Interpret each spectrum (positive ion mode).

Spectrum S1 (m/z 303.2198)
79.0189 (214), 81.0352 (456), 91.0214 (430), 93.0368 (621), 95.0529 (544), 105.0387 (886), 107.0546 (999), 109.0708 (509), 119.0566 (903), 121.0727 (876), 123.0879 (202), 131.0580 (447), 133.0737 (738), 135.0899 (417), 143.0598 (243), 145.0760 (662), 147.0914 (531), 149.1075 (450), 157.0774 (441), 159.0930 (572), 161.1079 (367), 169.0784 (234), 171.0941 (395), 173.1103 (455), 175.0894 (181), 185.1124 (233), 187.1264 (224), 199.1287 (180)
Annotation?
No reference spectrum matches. Formula: undetermined. Small ions: 149.1075 C9H13N2+, 145.0760 C9H9N2+. Observed at 3.9 min.

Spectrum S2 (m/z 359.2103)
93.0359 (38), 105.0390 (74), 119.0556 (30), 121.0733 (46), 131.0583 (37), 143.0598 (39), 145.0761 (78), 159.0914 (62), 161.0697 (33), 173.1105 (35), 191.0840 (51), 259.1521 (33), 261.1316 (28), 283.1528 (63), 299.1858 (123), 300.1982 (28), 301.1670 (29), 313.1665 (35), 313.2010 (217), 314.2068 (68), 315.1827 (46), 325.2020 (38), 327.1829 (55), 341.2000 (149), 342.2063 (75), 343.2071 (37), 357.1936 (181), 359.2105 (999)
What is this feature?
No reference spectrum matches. Formula: undetermined. Neutral losses: H2O to 341.2000, CH4O to 327.1829. Small ions: 145.0761 C9H9N2+. Observed at 3.8 min.

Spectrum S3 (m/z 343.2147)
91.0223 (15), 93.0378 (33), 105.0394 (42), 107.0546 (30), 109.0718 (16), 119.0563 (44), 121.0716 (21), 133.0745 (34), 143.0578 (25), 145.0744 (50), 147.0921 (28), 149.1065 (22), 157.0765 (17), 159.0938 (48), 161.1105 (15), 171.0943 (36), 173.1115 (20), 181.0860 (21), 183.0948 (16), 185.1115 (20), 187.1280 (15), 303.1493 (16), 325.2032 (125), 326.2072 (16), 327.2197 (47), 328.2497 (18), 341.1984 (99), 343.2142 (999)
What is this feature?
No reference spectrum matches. Formula: undetermined. Neutral losses: H2O to 325.2032. Small ions: 157.0765 C10H9N2+. Observed at 3.9 min.

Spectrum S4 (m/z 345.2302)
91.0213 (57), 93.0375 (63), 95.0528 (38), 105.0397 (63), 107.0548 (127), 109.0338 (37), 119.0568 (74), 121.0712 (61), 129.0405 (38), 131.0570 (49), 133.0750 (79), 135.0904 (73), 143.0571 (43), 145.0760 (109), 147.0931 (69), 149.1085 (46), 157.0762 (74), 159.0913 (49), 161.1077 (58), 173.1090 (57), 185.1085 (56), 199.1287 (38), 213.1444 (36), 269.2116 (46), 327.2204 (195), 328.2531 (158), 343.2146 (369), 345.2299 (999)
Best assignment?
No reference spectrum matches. Formula: undetermined. Small ions: 157.0762 C10H9N2+, 145.0760 C9H9N2+. Observed at 3.7 min.

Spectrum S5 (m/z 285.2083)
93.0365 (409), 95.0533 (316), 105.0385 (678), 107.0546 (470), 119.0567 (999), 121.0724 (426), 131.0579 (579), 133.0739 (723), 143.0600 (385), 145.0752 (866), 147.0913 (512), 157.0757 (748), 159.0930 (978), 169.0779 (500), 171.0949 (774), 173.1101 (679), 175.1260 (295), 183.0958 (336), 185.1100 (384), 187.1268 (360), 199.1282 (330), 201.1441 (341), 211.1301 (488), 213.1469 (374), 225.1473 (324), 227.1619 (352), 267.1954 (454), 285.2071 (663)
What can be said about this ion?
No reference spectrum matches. Formula: undetermined. Small ions: 157.0757 C10H9N2+, 143.0600 C9H7N2+. Observed at 3.9 min.

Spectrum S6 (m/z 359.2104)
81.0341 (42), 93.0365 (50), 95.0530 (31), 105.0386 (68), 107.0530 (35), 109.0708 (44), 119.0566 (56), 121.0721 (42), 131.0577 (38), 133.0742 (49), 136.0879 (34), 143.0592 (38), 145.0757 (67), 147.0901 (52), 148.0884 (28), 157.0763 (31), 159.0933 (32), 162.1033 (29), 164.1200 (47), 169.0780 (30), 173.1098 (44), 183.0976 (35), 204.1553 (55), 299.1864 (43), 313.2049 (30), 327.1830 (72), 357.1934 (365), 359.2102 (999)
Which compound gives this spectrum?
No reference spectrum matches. Formula: undetermined. Neutral losses: CH4O to 327.1830. Small ions: 157.0763 C10H9N2+, 145.0757 C9H9N2+, 81.0341 C5H5O+. Observed at 3.8 min.

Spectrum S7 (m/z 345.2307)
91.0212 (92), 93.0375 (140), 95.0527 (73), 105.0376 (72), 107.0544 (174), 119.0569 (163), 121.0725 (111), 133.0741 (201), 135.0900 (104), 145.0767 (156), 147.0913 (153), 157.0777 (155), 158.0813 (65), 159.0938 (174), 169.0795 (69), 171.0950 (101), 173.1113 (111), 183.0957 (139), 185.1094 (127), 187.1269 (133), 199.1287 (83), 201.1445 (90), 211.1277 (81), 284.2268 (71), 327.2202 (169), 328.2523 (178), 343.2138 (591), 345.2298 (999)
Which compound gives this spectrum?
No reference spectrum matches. Formula: undetermined. Neutral losses: H2O to 327.2202. Observed at 3.8 min.

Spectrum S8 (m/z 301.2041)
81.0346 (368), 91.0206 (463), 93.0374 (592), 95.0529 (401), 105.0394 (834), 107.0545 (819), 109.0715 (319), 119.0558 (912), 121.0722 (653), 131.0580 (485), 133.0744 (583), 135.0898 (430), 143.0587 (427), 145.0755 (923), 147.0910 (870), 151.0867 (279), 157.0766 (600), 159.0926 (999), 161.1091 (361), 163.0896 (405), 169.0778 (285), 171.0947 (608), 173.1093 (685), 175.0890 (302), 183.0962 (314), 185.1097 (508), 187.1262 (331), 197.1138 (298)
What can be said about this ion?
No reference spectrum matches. Formula: undetermined. Small ions: 151.0867 C8H11N2O+. Observed at 3.8 min.

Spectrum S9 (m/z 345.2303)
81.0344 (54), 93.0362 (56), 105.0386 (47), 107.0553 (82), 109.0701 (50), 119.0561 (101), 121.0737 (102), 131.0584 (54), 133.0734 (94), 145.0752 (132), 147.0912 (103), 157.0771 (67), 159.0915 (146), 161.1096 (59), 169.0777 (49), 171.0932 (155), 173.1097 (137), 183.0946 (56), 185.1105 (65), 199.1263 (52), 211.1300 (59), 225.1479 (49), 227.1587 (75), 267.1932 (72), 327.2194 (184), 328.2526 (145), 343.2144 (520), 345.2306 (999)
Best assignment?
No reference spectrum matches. Formula: undetermined. Neutral losses: H2O to 327.2194. Observed at 3.8 min.

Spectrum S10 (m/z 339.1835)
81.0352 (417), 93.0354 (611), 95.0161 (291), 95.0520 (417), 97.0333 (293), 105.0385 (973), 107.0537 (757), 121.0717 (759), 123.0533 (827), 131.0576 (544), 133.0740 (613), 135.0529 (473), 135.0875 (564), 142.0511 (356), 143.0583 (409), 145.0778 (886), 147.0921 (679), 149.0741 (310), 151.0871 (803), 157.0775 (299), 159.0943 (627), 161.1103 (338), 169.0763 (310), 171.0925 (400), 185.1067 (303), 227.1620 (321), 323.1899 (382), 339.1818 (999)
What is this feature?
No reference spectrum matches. Formula: undetermined. Small ions: 151.0871 C8H11N2O+. Observed at 3.7 min.

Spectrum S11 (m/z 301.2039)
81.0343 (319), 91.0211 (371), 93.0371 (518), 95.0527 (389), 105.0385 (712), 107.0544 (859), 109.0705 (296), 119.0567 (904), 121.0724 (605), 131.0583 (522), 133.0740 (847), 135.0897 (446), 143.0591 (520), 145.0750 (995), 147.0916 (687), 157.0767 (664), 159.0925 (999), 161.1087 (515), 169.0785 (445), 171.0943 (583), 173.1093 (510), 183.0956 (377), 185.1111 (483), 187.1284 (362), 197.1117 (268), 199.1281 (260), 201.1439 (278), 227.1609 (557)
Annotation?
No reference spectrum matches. Formula: undetermined. Observed at 3.7 min.

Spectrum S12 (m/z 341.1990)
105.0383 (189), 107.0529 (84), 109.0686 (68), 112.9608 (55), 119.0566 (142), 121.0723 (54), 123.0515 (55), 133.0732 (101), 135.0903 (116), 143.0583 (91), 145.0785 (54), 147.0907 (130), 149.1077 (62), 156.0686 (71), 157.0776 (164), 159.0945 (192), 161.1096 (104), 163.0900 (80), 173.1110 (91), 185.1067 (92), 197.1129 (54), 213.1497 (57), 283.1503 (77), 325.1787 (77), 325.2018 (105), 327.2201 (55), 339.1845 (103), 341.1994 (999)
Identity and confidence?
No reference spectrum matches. Formula: undetermined. Small ions: 149.1077 C9H13N2+. Observed at 3.7 min.

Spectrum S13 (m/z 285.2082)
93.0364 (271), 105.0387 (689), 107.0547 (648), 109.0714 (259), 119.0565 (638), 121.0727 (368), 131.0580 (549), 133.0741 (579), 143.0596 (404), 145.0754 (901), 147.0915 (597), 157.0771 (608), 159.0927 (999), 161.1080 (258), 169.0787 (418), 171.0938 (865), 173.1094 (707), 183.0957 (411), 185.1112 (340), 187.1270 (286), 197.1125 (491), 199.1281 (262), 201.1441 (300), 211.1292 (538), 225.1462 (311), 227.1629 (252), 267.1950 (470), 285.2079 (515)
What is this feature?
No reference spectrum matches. Formula: undetermined. Observed at 3.9 min.

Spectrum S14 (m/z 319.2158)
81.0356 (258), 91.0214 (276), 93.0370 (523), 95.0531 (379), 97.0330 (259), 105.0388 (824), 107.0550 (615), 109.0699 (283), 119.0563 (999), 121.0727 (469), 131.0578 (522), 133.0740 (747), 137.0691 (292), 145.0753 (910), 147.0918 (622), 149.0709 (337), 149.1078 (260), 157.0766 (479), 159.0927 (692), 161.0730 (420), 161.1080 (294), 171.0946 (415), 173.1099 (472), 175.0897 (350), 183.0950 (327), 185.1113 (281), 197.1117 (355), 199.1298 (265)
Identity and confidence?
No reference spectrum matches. Formula: undetermined. Small ions: 157.0766 C10H9N2+, 149.1078 C9H13N2+. Observed at 3.8 min.

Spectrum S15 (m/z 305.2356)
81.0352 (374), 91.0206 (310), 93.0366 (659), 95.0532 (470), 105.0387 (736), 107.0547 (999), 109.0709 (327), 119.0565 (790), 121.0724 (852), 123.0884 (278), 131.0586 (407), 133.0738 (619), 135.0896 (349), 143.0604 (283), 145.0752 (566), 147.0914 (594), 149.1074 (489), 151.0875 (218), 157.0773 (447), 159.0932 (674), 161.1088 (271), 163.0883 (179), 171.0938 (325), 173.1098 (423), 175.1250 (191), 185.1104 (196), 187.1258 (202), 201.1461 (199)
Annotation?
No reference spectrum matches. Formula: undetermined. Small ions: 149.1074 C9H13N2+. Observed at 3.8 min.

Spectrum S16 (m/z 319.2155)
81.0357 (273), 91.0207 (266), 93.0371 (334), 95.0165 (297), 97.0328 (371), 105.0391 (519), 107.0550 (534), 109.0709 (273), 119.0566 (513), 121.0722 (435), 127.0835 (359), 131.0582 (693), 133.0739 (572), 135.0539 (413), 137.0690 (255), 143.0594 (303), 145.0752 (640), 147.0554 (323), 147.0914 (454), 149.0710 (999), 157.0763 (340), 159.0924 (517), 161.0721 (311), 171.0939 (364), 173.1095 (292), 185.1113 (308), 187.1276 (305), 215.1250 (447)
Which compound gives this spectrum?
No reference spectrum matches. Formula: undetermined. Small ions: 157.0763 C10H9N2+. Observed at 3.8 min.

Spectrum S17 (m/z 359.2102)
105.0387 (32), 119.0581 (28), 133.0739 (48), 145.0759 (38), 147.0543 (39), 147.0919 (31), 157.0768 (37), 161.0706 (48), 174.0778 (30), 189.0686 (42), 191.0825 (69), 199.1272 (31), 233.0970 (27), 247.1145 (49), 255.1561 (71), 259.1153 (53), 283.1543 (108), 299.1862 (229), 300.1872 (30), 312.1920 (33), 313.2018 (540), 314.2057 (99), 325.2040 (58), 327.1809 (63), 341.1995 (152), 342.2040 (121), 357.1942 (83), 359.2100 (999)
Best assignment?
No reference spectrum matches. Formula: undetermined. Neutral losses: H2O to 341.1995. Small ions: 145.0759 C9H9N2+. Observed at 3.8 min.

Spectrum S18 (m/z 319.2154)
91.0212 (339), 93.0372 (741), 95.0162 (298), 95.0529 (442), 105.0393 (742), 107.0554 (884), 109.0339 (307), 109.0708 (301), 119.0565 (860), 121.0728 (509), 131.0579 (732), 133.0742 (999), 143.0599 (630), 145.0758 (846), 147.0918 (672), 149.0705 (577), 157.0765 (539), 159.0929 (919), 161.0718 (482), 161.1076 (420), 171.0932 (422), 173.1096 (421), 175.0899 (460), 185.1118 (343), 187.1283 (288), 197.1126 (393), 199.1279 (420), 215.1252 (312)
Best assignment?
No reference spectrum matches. Formula: undetermined. Small ions: 157.0765 C10H9N2+, 145.0758 C9H9N2+, 143.0599 C9H7N2+. Observed at 3.7 min.

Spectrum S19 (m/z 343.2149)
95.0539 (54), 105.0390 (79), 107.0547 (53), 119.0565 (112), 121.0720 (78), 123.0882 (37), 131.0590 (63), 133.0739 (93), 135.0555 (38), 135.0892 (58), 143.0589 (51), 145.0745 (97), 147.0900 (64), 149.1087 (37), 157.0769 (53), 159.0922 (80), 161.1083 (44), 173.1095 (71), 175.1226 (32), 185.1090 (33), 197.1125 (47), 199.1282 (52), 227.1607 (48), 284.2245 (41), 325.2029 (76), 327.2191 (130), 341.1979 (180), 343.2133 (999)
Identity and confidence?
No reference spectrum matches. Formula: undetermined. Neutral losses: H2O to 325.2029. Observed at 3.8 min.

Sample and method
Source: Sarcophyton glaucum
Instrument: maXis
This injection: material: soft coral, dried; setting: marine, 5-30 m depth; method: C18 reverse phase, ESI positive, maXis; extract: dichloromethane-methanol (1:1)
Project: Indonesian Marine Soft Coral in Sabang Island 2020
